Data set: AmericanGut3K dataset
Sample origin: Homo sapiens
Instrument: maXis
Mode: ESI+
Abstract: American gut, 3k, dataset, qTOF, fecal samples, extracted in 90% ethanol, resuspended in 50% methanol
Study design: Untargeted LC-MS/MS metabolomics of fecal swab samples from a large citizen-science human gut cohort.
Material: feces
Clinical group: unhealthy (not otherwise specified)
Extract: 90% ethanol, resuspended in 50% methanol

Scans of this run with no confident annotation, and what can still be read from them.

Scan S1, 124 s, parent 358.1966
116.0704(999) [C5H10NO2+]|243.1369(479) [C14H17N3O+•]|86.0973(403)|114.0546(304) [C5H8NO2+]|215.1368(280)|227.1031(240) [C10H15N2O4+]|356.1738(220)|312.1634(169)|356.2035(165)|166.0922(163)|358.1940(159) [precursor]|190.0857(153) [C11H12NO2+]|117.0741(145)|223.0797(127)
Result: Best ion formula, uncertain: C16H28N3O6+.
Structure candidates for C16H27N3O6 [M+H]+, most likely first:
  Ile-Glu-Pro, CCC(C)C(N)C(=O)NC(CCC(=O)O)C(=O)N1CCCC1C(=O)O (9%)
  Leu-Glu-Pro, CC(C)CC(N)C(=O)NC(CCC(=O)O)C(=O)N1CCCC1C(=O)O (6%)
  Glu-Ile-Pro, CCC(C)C(NC(=O)C(N)CCC(=O)O)C(=O)N1CCCC1C(=O)O (6%)
  Glu-Leu-Pro, CC(C)CC(NC(=O)C(N)CCC(=O)O)C(=O)N1CCCC1C(=O)O (4%)
  not listed (75%)

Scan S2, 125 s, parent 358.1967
116.0704(999) [C5H10NO2+]|243.1336(560) [C11H19N2O4+]|215.1379(409) [C10H19N2O3+]|86.0965(330) [C5H12N+]|358.2003(159) [precursor]|209.0893(132)|227.1017(130) [C10H15N2O4+]|117.0775(88)|356.1838(88)|102.0561(80)|244.1393(75)|114.0567(69)|227.1790(68)|356.1467(61)
Result: C16H28N3O6+; most likely C16H27N3O6 as [M+H]+. No structure assigned. Class: Carboxylic acids and derivatives.
Structure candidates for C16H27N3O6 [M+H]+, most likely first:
  Glu-Ile-Pro, CCC(C)C(NC(=O)C(N)CCC(=O)O)C(=O)N1CCCC1C(=O)O (15%)
  Glu-Leu-Pro, CC(C)CC(NC(=O)C(N)CCC(=O)O)C(=O)N1CCCC1C(=O)O (10%)
  Leu-Glu-Pro, CC(C)CC(N)C(=O)NC(CCC(=O)O)C(=O)N1CCCC1C(=O)O (8%)
  not listed (67%)

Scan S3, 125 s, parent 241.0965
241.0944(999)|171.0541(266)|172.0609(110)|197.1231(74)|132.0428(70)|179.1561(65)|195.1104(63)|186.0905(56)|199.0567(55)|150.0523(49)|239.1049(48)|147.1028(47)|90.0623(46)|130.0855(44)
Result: No formula scored well. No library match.

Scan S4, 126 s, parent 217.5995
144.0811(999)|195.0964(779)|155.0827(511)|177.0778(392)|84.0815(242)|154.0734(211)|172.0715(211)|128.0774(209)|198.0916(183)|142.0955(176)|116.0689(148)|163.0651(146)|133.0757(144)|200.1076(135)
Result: No formula scored well. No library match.

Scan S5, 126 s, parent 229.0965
229.0957(999) [precursor]|211.0860(606) [C13H11N2O+ loss of H2O]|212.0896(64)|128.0701(40)|183.0911(34) [C12H11N2+ loss of CH2O2]|168.0737(19)|182.1490(19)|210.1322(16)|163.0865(15)|155.0614(15)|185.0590(14)|182.1319(14)|213.1020(14)
Result: C13H13N2O2+; most likely C13H12N2O2 as [M+H]+. No structure assigned.
Structure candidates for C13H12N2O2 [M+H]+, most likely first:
  2-(2-aminoanilino)benzoic acid, Nc1ccccc1Nc1ccccc1C(=O)O (9%)
  Sphecoline A, CC(O)c1[nH]c(=O)cc2c1[nH]c1ccccc12 (5%)
  1-(9H-pyrido[3,4-b]indol-1-yl)ethane-1,2-diol, OCC(O)c1nccc2c1[nH]c1ccccc12 (4%)
  6,7,8,9-tetrahydrophenazine-1-carboxylic acid, O=C(O)c1cccc2nc3c(nc12)CCCC3 (3%)
  not listed (79%)

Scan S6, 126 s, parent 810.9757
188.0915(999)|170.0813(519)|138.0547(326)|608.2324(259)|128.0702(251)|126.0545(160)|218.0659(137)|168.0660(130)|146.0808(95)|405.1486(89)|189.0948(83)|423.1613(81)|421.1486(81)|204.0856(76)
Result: Small ions: 170.0813 C8H12NO3+, 146.0808 C6H12NO3+, 138.0547 C7H8NO2+. No formula scored well. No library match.

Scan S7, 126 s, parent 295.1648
136.0747(999) [C8H10NO+]|86.0974(781)|295.1644(473) [precursor]|182.0789(272)|119.0482(108) [C8H7O+]|132.1002(99)|102.0551(91) [C4H8NO2+]|278.1082(85)|177.0753(80)|249.1616(72)|260.0984(70)|165.0535(69) [C9H9O3+]|252.1561(69)|129.1035(55)
Result: Tentatively H-Tyr-Ile-OH, CCC(C)C(NC(=O)C(N)Cc1ccc(O)cc1)C(=O)O or a related isomer (C15H22N2O4, [M+H]+). Class: Carboxylic acids and derivatives. This scan alone may not settle the call.

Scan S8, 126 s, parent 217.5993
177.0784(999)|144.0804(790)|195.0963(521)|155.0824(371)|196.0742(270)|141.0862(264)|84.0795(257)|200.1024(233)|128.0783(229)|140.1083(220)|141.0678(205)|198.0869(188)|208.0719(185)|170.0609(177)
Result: No formula scored well. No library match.

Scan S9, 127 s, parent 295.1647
136.0754(999) [C8H10NO+]|295.1629(459) [precursor]|86.0964(327) [C5H12N+]|102.0540(132) [C4H8NO2+]|182.0791(126)|137.0774(102)|252.1449(52)|84.0811(50) [C5H10N+]|87.0987(50)|278.1346(47)|279.1239(46)|129.1011(44) [C6H13N2O+]|120.0810(43) [C8H10N+]|119.0482(41) [C8H7O+]
Result: Tentatively Ile-Tyr, CCC(C)C(N)C(=O)NC(Cc1ccc(O)cc1)C(=O)O or a related isomer (C15H22N2O4, [M+H]+). Class: Carboxylic acids and derivatives.
Structure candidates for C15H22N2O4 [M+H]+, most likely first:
  H-Leu-Tyr-OH, CC(C)CC(N)C(=O)NC(Cc1ccc(O)cc1)C(=O)O (30%)
  Ile-Tyr, CCC(C)C(N)C(=O)NC(Cc1ccc(O)cc1)C(=O)O (6%)
  H-Tyr-Leu-OH, CC(C)CC(NC(=O)C(N)Cc1ccc(O)cc1)C(=O)O (6%)
  not listed (58%)

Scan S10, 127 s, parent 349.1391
261.1587(999) [C15H21N2O2+ loss of C2O4]|244.1308(757)|305.1501(351) [C16H21N2O4+ loss of CO2]|216.1004(311) [C13H14NO2+]|200.1065(245) [C13H14NO+]|262.1606(237)|172.0767(144)|199.0993(88)|198.0903(76) [C13H12NO+]|245.1355(75)|306.1509(75)|304.1642(62)|203.0927(60)|116.0725(48)
Result: Best ion formula, uncertain: C17H21N2O6+. This ion alone may not settle the call.

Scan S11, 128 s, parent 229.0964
229.0964(999) [precursor]|211.0866(620) [C13H11N2O+ loss of H2O]|212.0881(80)|128.0681(30)|183.0931(28)|155.0615(23)|210.1132(18)|116.0700(14)
Result: Best ion formula, uncertain: C13H13N2O2+. This ion alone may not settle the call.

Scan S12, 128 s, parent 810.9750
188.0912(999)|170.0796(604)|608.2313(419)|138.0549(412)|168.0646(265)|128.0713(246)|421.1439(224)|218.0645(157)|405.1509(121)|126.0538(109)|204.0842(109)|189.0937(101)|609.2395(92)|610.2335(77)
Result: Small ions: 138.0549 C7H8NO2+. No formula scored well. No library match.

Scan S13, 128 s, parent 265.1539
120.0808(999) [C8H10N+]|265.1553(268) [precursor]|121.0835(156)|86.0966(46) [C5H12N+]|118.0850(44) [C5H12NO2+]|229.1321(29)|263.1491(25)|155.0274(25)|172.0719(25)|132.1004(23)|256.1267(22)|161.0875(21)|77.0059(20)
Result: Ion formula C14H21N2O3+; adduct and structure open. This scan alone may not settle the call.

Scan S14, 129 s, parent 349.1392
261.1593(999) [C15H21N2O2+ loss of C2O4]|244.1328(513) [C15H18NO2+]|305.1500(265) [C16H21N2O4+ loss of CO2]|216.1017(258) [C13H14NO2+]|262.1619(165)|172.0755(92) [C11H10NO+]|198.0899(86) [C13H12NO+]|245.1381(76)|349.1421(72) [precursor]|200.1046(56)|217.1042(41)|226.1205(40)|199.0999(35)|304.1629(35)
Result: Best ion formula, uncertain: C17H21N2O6+. This ion alone may not settle the call.

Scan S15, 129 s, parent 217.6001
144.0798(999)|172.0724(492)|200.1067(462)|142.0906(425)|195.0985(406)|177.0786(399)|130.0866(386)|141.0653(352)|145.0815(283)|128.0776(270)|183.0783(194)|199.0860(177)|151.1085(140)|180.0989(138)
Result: No formula scored well. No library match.

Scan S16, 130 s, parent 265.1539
120.0805(999) [C8H10N+]|265.1535(310) [precursor]|121.0824(128)|219.1497(55) [C13H19N2O+ loss of CH2O2]|104.0558(23)|218.1370(22)
Result: Tentatively Phenylalanylvaline, CC(C)C(NC(=O)C(N)Cc1ccccc1)C(=O)O or a related isomer (C14H20N2O3, [M+H]+). This scan alone may not settle the call.
Structure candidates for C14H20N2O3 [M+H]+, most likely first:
  Phenylalanylvaline, CC(C)C(NC(=O)C(N)Cc1ccccc1)C(=O)O (31%)
  not listed (69%)

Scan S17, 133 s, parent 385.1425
237.0575(999) [C12H13O3S+]|385.1425(698) [precursor]|181.0856(449) [C10H13O3+]|326.1030(427) [C15H20NO5S+ loss of C2H5NO]|194.0388(339) [C10H10O2S+•]|314.1057(246) [C14H20NO5S+ loss of C3H5NO]|225.0573(238) [C11H13O3S+]|196.0546(147) [C10H12O2S+•]|238.0595(135)|222.1114(131) [C12H16NO3+]|327.1019(98)|179.0169(77)|191.0672(67)|297.1587(66)
Result: Best ion formula, uncertain: C17H25N2O6S+.

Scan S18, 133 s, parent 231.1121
231.1115(999) [precursor]|213.1010(361) [C13H13N2O+ loss of H2O]|158.0967(169) [C11H12N+ loss of C2H3NO2]|214.0871(74)|130.0649(68) [C9H8N+]|170.0835(68) [C11H10N2+•]|157.0913(47)|185.1064(42) [C12H13N2+ loss of CH2O2]|159.0963(41)|188.0714(38)|143.0723(32)|168.0811(32) [C12H10N+ loss of CH5NO2]|146.0615(23)|132.0782(21)
Result: C13H15N2O2+; most likely C13H14N2O2 as [M+H]+. No structure assigned.

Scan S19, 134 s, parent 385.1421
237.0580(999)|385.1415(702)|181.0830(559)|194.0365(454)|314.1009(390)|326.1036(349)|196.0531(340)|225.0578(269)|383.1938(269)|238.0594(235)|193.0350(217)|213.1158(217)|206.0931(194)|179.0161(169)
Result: Best ion formula, uncertain: C17H25N2O6S+. This scan alone may not settle the call.

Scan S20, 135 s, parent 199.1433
199.1428(999) [precursor]|115.0868(705) [C5H11N2O+ loss of C5H8O]|181.1318(228)|116.0859(63)|85.0651(55) [C5H9O+]|182.1394(39)|172.0954(20)|178.0744(19)|106.0691(18)|172.0746(18)|195.0979(18)|126.9529(17)|152.0880(17)|103.0548(16)
Result: Best ion formula, uncertain: C10H19N2O2+. This scan alone may not settle the call.

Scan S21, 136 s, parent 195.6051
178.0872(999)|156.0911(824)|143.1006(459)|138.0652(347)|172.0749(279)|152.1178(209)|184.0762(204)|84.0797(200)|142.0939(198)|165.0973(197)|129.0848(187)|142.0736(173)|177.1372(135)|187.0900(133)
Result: No formula scored well. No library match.

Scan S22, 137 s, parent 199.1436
199.1433(999) [precursor]|115.0872(730) [C5H11N2O+ loss of C5H8O]|181.1330(289) [C10H17N2O+ loss of H2O]|85.0647(67) [C5H9O+]|98.0604(42) [C5H8NO+]|116.0915(37)|136.0755(23)|157.0762(22)|153.0566(19)|111.0747(18)|163.0278(17)|123.0789(16)|151.0489(16)|153.1347(16)
Result: C10H19N2O2+; most likely C10H18N2O2 as [M+H]+. No structure assigned. This scan alone may not settle the call.

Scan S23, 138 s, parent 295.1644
136.0754(999) [C8H10NO+]|295.1660(314) [precursor]|137.0795(93)|86.0984(80)|195.1127(75) [C10H15N2O2+]|147.1116(70) [C6H15N2O2+]|91.0545(48) [C7H7+]|183.1160(41) [C14H15+]|130.0876(41)|121.0659(35)|260.2000(35)|249.1190(32)|249.1619(30)|119.0479(30)
Result: Tentatively H-Tyr-Ile-OH, CCC(C)C(NC(=O)C(N)Cc1ccc(O)cc1)C(=O)O or a related isomer (C15H22N2O4, [M+H]+). Class: Carboxylic acids and derivatives. This scan alone may not settle the call.

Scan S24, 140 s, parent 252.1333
252.1329(999) [precursor]|191.1168(534) [C11H15N2O+ loss of CH3NO2]|209.1279(364) [C11H17N2O2+ loss of HNCO]|165.1377(290) [C10H17N2+ loss of C2HNO3]|163.1232(217) [C10H15N2+ loss of C2H3NO3]|205.0947(200)|192.1206(120)|177.1018(111) [C10H13N2O+ loss of C2H5NO2]|178.1038(98)|130.0845(75)|206.0999(68)|164.1289(66)|174.0898(52) [C11H12NO+ loss of CH6N2O2]|193.0841(46)
Result: Best ion formula, uncertain: C12H18N3O3+. This ion alone may not settle the call.

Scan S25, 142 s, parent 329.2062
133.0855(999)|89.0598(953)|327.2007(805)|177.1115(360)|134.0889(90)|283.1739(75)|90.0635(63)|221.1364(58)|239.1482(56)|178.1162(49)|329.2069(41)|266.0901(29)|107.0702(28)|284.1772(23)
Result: Small ions: 133.0855 C6H13O3+, 89.0598 C4H9O2+. Commonly read as 133.0855 (polyethylene glycol unit), 89.0598 (polyethylene glycol unit), though other structures fit. No formula scored well. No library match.

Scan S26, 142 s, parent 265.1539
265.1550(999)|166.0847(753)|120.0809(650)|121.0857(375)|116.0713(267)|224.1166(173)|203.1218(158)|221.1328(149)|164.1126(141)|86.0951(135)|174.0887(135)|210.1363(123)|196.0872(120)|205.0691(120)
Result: Best ion formula, uncertain: C14H21N2O3+.

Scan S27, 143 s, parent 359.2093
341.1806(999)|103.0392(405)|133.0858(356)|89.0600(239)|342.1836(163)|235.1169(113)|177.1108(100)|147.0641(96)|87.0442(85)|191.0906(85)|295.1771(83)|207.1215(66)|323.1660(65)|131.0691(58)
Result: Reads as magnesium adduct ion (MgC17H35O4S+).

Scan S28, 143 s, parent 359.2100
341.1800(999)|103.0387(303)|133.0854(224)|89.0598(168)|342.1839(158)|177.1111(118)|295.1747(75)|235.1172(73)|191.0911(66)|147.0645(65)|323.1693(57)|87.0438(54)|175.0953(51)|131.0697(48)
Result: Reads as magnesium adduct ion (MgC17H35O4S+).

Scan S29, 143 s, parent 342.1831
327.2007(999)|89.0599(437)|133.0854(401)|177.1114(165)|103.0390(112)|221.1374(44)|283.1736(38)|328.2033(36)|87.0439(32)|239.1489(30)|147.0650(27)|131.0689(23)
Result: Reads as magnesium adduct ion (MgC18H28N3S+).
